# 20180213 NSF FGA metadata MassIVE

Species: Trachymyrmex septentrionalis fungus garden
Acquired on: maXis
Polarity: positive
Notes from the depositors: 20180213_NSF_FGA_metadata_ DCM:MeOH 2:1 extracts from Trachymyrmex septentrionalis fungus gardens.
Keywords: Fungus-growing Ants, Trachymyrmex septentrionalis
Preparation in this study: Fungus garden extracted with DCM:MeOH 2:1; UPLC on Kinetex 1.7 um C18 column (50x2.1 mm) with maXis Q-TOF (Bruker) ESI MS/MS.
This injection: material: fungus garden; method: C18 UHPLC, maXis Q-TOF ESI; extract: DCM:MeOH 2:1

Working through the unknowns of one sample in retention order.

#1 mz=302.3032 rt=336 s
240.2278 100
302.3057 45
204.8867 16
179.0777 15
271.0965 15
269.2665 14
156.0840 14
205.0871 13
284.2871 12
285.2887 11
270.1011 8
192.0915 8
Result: Best ion formula, uncertain: C18H40NO2+. This scan alone may not settle the call. Much of the strong signal is not assigned to this ion.

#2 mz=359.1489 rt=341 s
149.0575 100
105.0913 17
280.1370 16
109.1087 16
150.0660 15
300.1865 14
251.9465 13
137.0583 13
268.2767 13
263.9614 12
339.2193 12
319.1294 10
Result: Best ion formula, uncertain: C20H23O6+. Much of the strong signal is not assigned to this ion.

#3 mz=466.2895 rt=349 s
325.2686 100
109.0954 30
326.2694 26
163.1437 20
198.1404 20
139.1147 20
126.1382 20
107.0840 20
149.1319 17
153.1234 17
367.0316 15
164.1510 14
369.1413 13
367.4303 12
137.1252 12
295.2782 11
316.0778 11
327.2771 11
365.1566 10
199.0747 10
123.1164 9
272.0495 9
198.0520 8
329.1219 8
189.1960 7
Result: Best ion formula, uncertain: C22H45NO7P+.
